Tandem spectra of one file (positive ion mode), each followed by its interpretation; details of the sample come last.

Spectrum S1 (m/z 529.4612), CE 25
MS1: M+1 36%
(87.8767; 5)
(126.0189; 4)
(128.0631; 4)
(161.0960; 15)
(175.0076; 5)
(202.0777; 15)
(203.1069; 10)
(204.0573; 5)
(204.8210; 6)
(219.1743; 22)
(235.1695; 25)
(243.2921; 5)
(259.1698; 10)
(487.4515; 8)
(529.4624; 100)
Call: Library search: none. No formula scored well. Neutral losses: C2H2O to 487.4515. Small ions: 126.0189 C5H4NO3+. It comes off at 29.7 min.

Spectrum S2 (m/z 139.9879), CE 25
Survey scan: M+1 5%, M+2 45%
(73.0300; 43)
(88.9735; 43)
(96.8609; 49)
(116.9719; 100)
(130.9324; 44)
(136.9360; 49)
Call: Reads as inorganic or metal-containing ion. Confidence 0.65. It comes off at 29.5 min.

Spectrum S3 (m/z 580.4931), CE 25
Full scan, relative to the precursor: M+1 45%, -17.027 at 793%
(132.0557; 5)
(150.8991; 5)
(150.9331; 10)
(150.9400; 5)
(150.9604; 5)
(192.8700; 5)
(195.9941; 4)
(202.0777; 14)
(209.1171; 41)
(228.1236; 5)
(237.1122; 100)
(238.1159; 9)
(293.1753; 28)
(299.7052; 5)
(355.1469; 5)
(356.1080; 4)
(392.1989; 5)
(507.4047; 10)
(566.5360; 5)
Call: C35H66NO5+; most likely C35H62O5 as [M+NH4]+. No structure assigned. Confidence 0.80. It comes off at 29.3 min.
Peak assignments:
- m/z 209.1171 C12H17O3+
- m/z 228.1236 C11H18NO4+
- m/z 237.1122 C13H17O4+
- m/z 293.1753 C17H25O4+
- m/z 507.4047 C31H55O5+ loss of C4H11N

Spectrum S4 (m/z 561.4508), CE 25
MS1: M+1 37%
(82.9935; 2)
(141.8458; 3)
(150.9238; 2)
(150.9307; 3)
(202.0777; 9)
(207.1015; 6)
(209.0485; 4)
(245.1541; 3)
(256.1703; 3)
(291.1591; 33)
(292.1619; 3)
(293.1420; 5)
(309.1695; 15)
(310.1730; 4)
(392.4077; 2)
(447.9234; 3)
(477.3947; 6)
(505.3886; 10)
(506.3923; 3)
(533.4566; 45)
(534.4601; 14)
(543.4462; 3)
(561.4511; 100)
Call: Tentative composition C35H61O5+. Confidence 0.71. It comes off at 28.5 min.
Peak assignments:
- m/z 207.1015 C12H15O3+
- m/z 245.1541 C16H21O2+
- m/z 291.1591 C17H23O4+
- m/z 309.1695 C17H25O5+
- m/z 477.3947 C30H53O4+ loss of C5H8O
- m/z 505.3886 C31H53O5+ loss of C4H8
- m/z 533.4566 C34H61O4+ loss of CO
- m/z 561.4511 C35H61O5+ precursor

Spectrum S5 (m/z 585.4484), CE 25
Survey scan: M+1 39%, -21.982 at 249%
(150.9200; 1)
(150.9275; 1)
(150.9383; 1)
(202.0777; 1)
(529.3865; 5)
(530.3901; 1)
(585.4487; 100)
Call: C35H62NaO5+; most likely C35H62O5 as [M+Na]+. No structure assigned. This ion alone may not settle the call. Confidence 0.79. It comes off at 29.3 min.
Peak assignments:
- m/z 529.3865 C31H54NaO5+ loss of C4H8
- m/z 585.4487 C35H62NaO5+ precursor

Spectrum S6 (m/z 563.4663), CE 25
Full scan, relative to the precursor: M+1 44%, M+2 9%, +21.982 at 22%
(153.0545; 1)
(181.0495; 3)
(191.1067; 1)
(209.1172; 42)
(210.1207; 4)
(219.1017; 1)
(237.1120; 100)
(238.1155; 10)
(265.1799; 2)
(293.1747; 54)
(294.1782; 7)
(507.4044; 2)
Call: Tentative composition C35H63O5+. Confidence 0.52. It comes off at 28.0 min.
Peak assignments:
- m/z 209.1172 C12H17O3+
- m/z 237.1120 C13H17O4+
- m/z 293.1747 C17H25O4+

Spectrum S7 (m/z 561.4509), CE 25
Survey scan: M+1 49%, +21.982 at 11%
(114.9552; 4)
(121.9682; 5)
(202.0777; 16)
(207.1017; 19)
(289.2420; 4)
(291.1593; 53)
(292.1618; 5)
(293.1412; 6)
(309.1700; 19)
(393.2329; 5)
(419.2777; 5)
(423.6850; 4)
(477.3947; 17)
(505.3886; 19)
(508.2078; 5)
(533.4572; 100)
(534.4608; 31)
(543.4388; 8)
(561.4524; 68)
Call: C35H61O5+; most likely C35H60O5 as [M+H]+. No structure assigned. Confidence 0.70. It comes off at 28.0 min.
Peak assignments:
- m/z 207.1017 C12H15O3+
- m/z 291.1593 C17H23O4+
- m/z 309.1700 C17H25O5+
- m/z 419.2777 C25H39O5+ loss of C10H22
- m/z 477.3947 C30H53O4+ loss of C5H8O
- m/z 505.3886 C31H53O5+ loss of C4H8
- m/z 533.4572 C34H61O4+ loss of CO
- m/z 543.4388 C35H59O4+ loss of H2O
- m/z 561.4524 C35H61O5+ precursor

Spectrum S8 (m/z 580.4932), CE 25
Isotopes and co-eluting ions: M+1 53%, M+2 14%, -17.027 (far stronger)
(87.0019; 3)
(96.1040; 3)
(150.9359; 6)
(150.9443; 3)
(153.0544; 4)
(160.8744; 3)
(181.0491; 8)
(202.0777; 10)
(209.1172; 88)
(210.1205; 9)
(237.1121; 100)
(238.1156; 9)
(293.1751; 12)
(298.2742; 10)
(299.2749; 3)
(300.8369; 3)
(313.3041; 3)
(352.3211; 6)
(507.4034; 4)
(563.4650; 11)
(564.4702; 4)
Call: C35H66NO5+; most likely C35H62O5 as [M+NH4]+. No structure assigned. Confidence 0.83. It comes off at 28.5 min.
Peak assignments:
- m/z 153.0544 C8H9O3+
- m/z 181.0491 C9H9O4+
- m/z 209.1172 C12H17O3+
- m/z 237.1121 C13H17O4+
- m/z 293.1751 C17H25O4+
- m/z 298.2742 C18H36NO2+
- m/z 352.3211 C22H42NO2+
- m/z 507.4034 C31H55O5+ loss of C4H11N
- m/z 563.4650 C35H63O5+ loss of NH3

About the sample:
Species: Homo sapiens
Mass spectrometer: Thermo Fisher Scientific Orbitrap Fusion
Clinical group: maternal vitamin D sufficient (25-D >45 ng/mL)
Extract: methanol
Material: breast milk
This injection: chromatography: Reversed phase; Phenomenex Luna C18 (100 mm x 1 mm, 3-micron, 100 angstrom Pore); sample source: Maternal Breast Milk MS Ionization; vitamin d status: High
Data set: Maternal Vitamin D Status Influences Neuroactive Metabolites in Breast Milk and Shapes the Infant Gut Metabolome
